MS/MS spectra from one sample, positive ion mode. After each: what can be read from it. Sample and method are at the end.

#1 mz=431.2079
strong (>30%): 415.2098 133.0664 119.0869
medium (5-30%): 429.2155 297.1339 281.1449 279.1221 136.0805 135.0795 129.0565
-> Best ion formula, uncertain: C24H31O7+. This scan alone may not settle the call. It comes off at 3.3 min.
Peak assignments: 119.0869 C9H11+ | 133.0664 C9H9O+ | 297.1339 C15H21O6+

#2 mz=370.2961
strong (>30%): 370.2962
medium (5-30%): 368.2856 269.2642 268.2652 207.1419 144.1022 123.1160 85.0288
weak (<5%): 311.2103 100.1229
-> Best ion formula, uncertain: C21H40NO4+. It comes off at 3.3 min.

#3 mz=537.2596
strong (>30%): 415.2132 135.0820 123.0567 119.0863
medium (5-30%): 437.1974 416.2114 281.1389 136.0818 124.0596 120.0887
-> Fragments with one fitting formula: 135.0820 C9H11O+, 119.0863 C9H11+. It comes off at 3.4 min.

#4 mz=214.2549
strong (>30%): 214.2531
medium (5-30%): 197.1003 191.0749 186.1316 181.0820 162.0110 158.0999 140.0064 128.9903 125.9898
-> Best ion formula, uncertain: C14H32N+. This scan alone may not settle the call. It comes off at 3.5 min.

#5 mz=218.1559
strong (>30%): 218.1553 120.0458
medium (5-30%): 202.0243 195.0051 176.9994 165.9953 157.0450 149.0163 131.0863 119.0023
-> Best ion formula, uncertain: C14H20NO+. This scan alone may not settle the call. It comes off at 3.5 min.

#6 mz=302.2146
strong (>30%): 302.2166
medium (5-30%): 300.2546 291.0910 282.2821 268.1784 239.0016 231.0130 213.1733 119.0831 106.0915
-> Best ion formula, uncertain: C16H32NO2S+. This scan alone may not settle the call. Some main peaks are unassigned, so the spectrum may be mixed. It comes off at 3.5 min.

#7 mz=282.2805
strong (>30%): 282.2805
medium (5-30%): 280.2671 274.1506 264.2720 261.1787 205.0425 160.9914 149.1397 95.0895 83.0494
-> The ion is C18H36NO+. It comes off at 3.6 min.

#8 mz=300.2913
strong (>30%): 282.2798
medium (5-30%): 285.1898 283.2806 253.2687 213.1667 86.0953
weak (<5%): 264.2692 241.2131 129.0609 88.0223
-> Likely formula C18H37NO2 ([M+H]+, ion C18H38NO2+). It comes off at 3.6 min.
Peak assignments: 264.2692 C18H34N+ (2 H2O lost) | 282.2798 C18H36NO+ (H2O lost)

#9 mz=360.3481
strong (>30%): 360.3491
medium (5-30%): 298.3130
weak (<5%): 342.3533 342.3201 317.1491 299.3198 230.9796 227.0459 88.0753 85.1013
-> Best ion formula, uncertain: C21H46NO3+. It comes off at 3.7 min.
Peak assignments: 85.1013 C6H13+ | 88.0753 C4H10NO+ | 298.3130 C19H40NO+ (C2H6O2 lost) | 360.3491 C21H46NO3+ precursor

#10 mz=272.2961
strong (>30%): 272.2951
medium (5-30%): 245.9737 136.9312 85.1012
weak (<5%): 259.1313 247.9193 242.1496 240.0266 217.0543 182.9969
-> Best ion formula, uncertain: C17H38NO+. It comes off at 3.8 min.

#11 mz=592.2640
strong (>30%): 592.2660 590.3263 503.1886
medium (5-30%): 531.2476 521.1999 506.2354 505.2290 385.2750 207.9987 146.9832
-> Best ion formula, uncertain: C28H44NNaO9P+. This ion alone may not settle the call. It comes off at 3.8 min.

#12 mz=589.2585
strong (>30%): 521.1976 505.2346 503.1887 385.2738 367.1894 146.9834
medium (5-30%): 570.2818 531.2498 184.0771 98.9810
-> Neutral losses: C5H8 to 521.1976. It comes off at 3.8 min.

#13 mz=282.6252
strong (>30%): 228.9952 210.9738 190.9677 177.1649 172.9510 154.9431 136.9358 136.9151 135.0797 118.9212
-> Reads as inorganic or metal-containing ion. This scan alone may not settle the call. It comes off at 3.8 min.

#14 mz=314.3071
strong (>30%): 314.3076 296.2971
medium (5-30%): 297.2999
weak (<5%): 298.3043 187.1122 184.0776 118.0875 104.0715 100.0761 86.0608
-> Best ion formula, uncertain: C19H40NO2+. This scan alone may not settle the call. It comes off at 3.9 min.
Peak assignments: 100.0761 C5H10NO+ | 296.2971 C19H38NO+ (H2O lost) | 314.3076 C19H40NO2+ precursor

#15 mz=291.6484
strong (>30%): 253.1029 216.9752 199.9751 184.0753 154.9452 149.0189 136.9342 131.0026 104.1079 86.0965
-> Fragments with one fitting formula: 86.0965 C5H12N+. It comes off at 3.9 min.

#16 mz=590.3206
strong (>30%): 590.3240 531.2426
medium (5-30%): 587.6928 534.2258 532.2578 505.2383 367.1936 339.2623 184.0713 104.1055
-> Best ion formula, uncertain: C30H50NNaO7P+. This scan alone may not settle the call. It comes off at 3.9 min.

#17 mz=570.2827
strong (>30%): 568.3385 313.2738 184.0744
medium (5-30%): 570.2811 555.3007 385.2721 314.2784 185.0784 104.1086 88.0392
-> Best ion formula, uncertain: C28H45NO9P+. This scan alone may not settle the call. It comes off at 4.0 min.
Peak assignments: 88.0392 C3H6NO2+ | 104.1086 C5H14NO+ | 184.0744 C5H15NO4P+ | 313.2738 C19H37O3+ | 570.2811 C28H45NO9P+ precursor

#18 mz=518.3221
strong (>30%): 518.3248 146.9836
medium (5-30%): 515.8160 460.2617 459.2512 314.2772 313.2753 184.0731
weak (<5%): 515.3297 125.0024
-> Likely formula C24H50NO7P ([M+Na]+, ion C24H50NNaO7P+). It comes off at 4.0 min.
Peak assignments: 146.9836 C2H5NaO4P+ | 313.2753 C19H37O3+ | 459.2512 C21H41NaO7P+ (C3H9N lost) | 518.3248 C24H50NNaO7P+ precursor

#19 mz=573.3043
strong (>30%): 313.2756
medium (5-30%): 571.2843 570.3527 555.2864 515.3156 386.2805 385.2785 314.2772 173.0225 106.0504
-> Tentatively the lipid LPI 16:0 (C25H49O12P, [M+H]+). This scan alone may not settle the call. It comes off at 4.0 min.
Peak assignments: 173.0225 C3H10O6P+ | 313.2756 C19H37O3+

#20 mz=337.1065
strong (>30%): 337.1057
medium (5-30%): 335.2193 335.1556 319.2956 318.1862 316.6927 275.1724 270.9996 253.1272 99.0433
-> Best ion formula, uncertain: C18H18NaO5+. This scan alone may not settle the call. It comes off at 4.1 min.

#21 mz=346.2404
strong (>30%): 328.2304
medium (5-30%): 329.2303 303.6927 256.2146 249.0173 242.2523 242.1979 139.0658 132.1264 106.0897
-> Neutral losses: H2O to 328.2304. Tentative formulas, best first: C21H32NO3+ (score 0.46, explains 17%). It comes off at 4.1 min.

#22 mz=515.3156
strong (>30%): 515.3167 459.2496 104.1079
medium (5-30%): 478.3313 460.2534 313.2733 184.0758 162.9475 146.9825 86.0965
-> Fragments with one fitting formula: 104.1079 C5H14NO+, 86.0965 C5H12N+. Possible markers: 104.1079 (choline). It comes off at 4.1 min.

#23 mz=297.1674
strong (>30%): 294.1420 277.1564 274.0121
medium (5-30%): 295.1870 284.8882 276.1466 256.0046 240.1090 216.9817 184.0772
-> No annotation. It comes off at 4.1 min.

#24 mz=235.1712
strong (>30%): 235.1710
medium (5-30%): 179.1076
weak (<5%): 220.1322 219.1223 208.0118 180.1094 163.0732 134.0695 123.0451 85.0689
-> [M+H]+ of C15H22O2, probably 3,5-Ditert-butyl-4-hydroxybenzaldehyde, CC(C)(C)c1cc(C=O)cc(C(C)(C)C)c1O. This scan alone may not settle the call. It comes off at 4.2 min.
Candidates for C15H22O2 [M+H]+, with the chance of each: 3,5-Ditert-butyl-4-hydroxybenzaldehyde, CC(C)(C)c1cc(C=O)cc(C(C)(C)C)c1O (0.73) | 3,5-Di-tert-butylsalicylaldehyde, CC(C)(C)c1cc(C=O)c(O)c(C(C)(C)C)c1 (0.11) | not listed (0.16)
Peak assignments: 123.0451 C7H7O2+ | 179.1076 C11H15O2+ (*c1cc(C=O)cc(C(C)(C)C)c1O) | 235.1710 C15H23O2+ precursor

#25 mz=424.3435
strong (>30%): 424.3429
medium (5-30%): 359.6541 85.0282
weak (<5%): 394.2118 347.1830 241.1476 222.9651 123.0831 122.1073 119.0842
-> Best ion formula, uncertain: C25H46NO4+. It comes off at 4.2 min.

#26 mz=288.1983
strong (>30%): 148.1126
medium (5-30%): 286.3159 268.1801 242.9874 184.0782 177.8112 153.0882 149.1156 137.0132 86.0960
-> Fragments with one fitting formula: 148.1126 C10H14N+, 86.0960 C5H12N+. It comes off at 4.3 min.

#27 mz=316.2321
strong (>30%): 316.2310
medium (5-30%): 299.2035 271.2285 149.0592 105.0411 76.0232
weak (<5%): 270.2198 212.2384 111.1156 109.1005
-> No annotation. It comes off at 4.3 min.

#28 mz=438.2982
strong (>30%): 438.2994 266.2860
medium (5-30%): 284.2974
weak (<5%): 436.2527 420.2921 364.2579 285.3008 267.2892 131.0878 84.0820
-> Tentatively the lipid LPE O-16:1 (C21H44NO6P, [M+H]+). This scan alone may not settle the call. It comes off at 4.3 min.
Peak assignments: 84.0820 C5H10N+ | 266.2860 C18H36N+ | 284.2974 C18H38NO+ | 420.2921 C21H43NO5P+ (H2O lost) | 438.2994 C21H45NO6P+ precursor

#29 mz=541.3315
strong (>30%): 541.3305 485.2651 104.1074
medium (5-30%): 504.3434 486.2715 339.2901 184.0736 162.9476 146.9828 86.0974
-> Fragments with one fitting formula: 104.1074 C5H14NO+, 86.0974 C5H12N+. Possible markers: 104.1074 (choline). It comes off at 4.4 min.

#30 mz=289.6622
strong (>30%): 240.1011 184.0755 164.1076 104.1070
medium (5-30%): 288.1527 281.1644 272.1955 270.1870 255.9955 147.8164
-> Not annotated. It comes off at 4.4 min.

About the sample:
Organism or sample type: Mus musculus
MS platform: Bruker impact HD (Q-TOF)
Time: embryonic day 17.5
Material: maternal brain
Title: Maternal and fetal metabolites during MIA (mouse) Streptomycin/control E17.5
Tags: microbiome, fetomaternal, pregnancy, antibiotics
MassIVE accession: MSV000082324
